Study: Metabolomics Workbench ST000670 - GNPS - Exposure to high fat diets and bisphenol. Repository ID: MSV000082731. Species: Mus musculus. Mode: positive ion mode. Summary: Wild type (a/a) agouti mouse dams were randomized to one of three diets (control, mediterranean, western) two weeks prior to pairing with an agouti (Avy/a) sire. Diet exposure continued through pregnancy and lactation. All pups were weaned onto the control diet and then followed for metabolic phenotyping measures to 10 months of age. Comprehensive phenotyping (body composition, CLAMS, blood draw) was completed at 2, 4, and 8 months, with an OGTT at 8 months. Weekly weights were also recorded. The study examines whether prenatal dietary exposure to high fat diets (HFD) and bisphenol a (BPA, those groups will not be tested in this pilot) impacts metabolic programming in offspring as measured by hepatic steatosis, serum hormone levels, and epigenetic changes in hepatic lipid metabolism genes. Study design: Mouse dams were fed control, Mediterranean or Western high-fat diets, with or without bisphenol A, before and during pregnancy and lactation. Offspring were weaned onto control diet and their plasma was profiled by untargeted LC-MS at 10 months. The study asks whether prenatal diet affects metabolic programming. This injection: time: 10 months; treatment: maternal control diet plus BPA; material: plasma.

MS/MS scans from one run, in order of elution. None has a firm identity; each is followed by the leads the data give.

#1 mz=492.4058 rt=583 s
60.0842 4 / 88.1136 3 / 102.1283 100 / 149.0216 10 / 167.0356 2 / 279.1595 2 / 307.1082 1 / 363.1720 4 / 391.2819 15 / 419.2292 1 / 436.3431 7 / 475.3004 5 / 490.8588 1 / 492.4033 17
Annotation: Ion formula probably C30H54NO4+. A better scan would help confirm this. Estimated probability 0.66.
Annotated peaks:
m/z 436.3431 C26H46NO4+ (loss of C4H8)
m/z 492.4033 C30H54NO4+ (precursor)

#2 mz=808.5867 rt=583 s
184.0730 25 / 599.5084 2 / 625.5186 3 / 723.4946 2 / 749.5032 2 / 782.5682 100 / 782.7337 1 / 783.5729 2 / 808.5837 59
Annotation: Probably PC 36:2, C44H84NO8P, as [M+Na]+. Estimated probability 0.75.

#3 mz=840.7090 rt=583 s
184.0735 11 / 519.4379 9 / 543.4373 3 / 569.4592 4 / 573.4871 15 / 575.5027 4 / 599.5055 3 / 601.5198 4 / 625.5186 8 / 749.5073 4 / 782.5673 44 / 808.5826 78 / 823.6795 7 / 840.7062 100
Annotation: Ion formula probably C53H94NO6+.

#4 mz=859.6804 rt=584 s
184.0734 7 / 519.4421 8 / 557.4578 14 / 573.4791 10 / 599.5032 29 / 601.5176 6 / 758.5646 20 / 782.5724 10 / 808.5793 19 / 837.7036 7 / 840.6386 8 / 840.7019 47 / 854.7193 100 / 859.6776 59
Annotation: Ion formula probably C54H92NaO6+. Another ion of the same compound would help confirm this. Some main peaks are unassigned, so the spectrum may be mixed.

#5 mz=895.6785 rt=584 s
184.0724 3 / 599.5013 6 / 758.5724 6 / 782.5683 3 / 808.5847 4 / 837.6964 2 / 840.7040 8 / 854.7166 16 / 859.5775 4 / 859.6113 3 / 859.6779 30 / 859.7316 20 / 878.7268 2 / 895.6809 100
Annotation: Ion formula probably C57H92NaO6+. Another ion of the same compound would help confirm this.

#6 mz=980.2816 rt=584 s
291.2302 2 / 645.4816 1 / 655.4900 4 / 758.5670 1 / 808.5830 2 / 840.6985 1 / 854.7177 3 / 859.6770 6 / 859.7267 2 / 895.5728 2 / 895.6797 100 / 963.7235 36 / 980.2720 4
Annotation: Reads as siloxane background ion. A better scan would help confirm this. Estimated probability 0.92.

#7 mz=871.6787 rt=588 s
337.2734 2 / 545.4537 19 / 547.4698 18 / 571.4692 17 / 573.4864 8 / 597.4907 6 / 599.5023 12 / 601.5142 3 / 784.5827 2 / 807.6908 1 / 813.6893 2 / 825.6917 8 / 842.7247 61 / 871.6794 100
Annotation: Ion formula probably C55H92NaO6+. Estimated probability 0.69.
Annotated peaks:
m/z 545.4537 C33H62NaO4+
m/z 571.4692 C35H64NaO4+
m/z 597.4907 C39H65O4+
m/z 601.5142 C37H70NaO4+
m/z 871.6794 C55H92NaO6+ (precursor)

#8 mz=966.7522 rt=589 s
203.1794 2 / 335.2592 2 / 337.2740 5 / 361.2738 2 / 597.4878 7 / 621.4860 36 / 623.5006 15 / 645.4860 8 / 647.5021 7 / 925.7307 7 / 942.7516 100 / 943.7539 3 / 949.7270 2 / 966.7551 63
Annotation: Ion formula C63H100NO6+; adduct and structure open.

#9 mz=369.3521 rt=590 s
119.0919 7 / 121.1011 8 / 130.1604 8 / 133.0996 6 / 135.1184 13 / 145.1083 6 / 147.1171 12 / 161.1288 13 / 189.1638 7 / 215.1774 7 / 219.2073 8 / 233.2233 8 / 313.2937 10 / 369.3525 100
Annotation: Ion formula C27H45+; adduct and structure open. May be an in-source fragment.

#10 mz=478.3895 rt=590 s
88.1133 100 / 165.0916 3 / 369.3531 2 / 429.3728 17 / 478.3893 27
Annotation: Ion formula probably C29H52NO4+. A better scan would help confirm this.

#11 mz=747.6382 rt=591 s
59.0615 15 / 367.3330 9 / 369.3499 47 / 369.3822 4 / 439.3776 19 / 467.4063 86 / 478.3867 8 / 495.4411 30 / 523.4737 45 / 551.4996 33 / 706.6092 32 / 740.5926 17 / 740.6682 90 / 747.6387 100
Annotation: Ion formula probably C49H83N2O3+. Another ion of the same compound would help confirm this.

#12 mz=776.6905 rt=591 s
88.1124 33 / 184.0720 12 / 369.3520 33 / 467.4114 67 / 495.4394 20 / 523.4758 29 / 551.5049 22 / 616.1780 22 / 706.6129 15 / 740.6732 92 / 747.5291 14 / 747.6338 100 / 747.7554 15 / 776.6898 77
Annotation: Precursor loses 2 H2O to 740.6732. Low-mass fragments fit 88.1124 C5H14N+.

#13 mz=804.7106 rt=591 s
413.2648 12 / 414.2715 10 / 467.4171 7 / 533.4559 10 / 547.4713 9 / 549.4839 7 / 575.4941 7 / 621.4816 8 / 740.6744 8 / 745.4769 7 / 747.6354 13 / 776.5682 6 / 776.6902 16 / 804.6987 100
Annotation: Ion formula C50H94NO6+; adduct and structure open.

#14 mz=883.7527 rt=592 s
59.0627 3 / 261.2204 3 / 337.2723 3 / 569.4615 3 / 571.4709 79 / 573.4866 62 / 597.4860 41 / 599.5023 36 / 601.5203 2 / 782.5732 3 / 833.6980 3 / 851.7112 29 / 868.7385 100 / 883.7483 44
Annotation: Ion formula probably C55H99N2O6+. Another ion of the same compound would help confirm this. Estimated probability 0.73.

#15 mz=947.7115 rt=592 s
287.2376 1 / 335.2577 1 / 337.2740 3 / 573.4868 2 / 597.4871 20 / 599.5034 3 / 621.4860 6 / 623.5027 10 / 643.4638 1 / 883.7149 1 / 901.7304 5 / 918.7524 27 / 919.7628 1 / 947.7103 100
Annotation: Ion formula C61H96NaO6+; adduct and structure open. Another ion of the same compound would help confirm this. Estimated probability 0.91.
Annotated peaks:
m/z 337.2740 C21H37O3+
m/z 947.7103 C61H96NaO6+ (precursor)

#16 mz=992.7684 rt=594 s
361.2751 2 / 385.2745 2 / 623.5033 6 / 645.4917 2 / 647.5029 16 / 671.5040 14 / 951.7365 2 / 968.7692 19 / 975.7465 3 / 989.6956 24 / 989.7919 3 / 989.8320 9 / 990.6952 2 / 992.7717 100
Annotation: Ion formula C65H102NO6+; adduct and structure open.

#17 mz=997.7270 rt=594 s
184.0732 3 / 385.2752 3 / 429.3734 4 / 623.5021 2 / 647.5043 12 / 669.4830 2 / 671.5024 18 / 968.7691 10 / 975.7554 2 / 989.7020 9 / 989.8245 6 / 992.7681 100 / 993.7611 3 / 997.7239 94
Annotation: Ion formula probably C65H98NaO6+. Another ion of the same compound would help confirm this.

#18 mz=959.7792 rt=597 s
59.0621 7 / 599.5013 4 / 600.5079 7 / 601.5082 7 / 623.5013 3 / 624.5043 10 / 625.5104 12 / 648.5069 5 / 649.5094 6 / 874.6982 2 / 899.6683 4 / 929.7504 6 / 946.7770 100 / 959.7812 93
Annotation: Ion formula probably C61H103N2O6+. Another ion of the same compound would help confirm this. Estimated probability 0.75.
Annotated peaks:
m/z 601.5082 C41H65N2O+
m/z 624.5043 C43H64N2O+•
m/z 625.5104 C43H65N2O+
m/z 946.7770 C60H102N2O6+•
m/z 959.7812 C61H103N2O6+ (precursor)

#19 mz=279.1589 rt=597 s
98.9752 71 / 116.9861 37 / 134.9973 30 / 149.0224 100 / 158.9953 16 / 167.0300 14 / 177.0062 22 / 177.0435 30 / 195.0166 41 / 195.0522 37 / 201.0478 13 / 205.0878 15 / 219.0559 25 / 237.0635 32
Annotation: Ion formula C16H23O4+; adduct and structure open. Some main peaks are unassigned, so the spectrum may be mixed.

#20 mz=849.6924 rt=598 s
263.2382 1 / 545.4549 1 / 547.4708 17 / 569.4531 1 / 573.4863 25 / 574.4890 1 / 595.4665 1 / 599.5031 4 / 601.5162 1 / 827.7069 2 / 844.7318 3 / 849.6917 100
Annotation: Ion formula probably C53H94NaO6+. Estimated probability 0.67.

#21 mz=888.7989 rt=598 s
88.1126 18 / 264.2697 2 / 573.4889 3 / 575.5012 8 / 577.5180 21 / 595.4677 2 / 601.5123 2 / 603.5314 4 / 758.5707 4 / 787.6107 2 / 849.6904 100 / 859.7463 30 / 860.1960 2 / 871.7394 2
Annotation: Ion formula C56H106NO6+; adduct and structure open. A better scan would help confirm this.

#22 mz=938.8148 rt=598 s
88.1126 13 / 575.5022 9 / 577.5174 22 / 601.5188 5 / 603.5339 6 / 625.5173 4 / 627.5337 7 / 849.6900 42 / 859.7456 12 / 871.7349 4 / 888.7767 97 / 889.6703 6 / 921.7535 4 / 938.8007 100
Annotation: Ion formula probably C60H108NO6+. Estimated probability 0.75.
Annotated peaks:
m/z 575.5022 C37H67O4+
m/z 577.5174 C37H69O4+
m/z 601.5188 C39H69O4+
m/z 603.5339 C39H71O4+
m/z 625.5173 C41H69O4+
m/z 627.5337 C41H71O4+
m/z 859.7456 C57H97NO4+•
m/z 888.7767 C59H102NO4+ (loss of CH6O2)

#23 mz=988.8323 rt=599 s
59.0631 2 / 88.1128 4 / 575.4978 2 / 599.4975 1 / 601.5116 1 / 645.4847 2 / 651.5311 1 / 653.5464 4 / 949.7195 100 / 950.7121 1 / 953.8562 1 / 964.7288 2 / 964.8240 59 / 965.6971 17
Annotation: Ion formula probably C64H110NO6+.

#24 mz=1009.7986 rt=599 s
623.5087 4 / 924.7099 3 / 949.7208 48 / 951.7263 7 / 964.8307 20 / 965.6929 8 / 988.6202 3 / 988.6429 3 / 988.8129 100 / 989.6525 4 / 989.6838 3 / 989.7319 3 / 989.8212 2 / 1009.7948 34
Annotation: Ion formula probably C65H105N2O6+. Another ion of the same compound would help confirm this. Some main peaks are unassigned, so the spectrum may be mixed.

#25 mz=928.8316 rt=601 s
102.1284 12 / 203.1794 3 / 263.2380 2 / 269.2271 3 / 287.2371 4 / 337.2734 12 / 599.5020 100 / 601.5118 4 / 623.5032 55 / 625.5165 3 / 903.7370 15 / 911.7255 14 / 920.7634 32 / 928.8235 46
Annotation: Ion formula probably C59H110NO6+.
Annotated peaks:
m/z 337.2734 C21H37O3+
m/z 599.5020 C39H67O4+
m/z 928.8235 C59H110NO6+ (precursor)

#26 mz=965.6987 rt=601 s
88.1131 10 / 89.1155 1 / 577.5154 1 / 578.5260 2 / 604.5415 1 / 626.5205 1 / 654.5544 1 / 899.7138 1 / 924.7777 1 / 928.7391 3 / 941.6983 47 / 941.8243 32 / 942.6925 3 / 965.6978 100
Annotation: Ion formula C61H98KO6+; adduct and structure open. Another ion of the same compound would help confirm this.

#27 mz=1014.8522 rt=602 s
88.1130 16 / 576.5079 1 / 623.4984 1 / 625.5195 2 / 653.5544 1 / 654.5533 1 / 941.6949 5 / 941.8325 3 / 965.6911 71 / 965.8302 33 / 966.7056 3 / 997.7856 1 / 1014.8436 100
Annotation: Ion formula probably C66H112NO6+. A better scan would help confirm this.

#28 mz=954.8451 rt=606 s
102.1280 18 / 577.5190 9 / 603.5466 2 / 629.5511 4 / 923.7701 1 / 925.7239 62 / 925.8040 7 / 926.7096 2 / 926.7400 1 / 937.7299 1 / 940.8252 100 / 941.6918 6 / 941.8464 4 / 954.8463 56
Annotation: Ion formula probably C61H112NO6+. A better scan would help confirm this.

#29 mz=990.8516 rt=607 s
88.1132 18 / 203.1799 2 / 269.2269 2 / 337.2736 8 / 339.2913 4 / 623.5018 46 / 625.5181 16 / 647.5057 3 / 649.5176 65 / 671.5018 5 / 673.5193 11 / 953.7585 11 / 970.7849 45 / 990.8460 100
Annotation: Ion formula probably C64H112NO6+.
Annotated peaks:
m/z 337.2736 C21H37O3+
m/z 339.2913 C21H39O3+
m/z 623.5018 C41H67O4+
m/z 625.5181 C41H69O4+
m/z 647.5057 C43H67O4+
m/z 649.5176 C43H69O4+
m/z 990.8460 C64H112NO6+ (precursor)
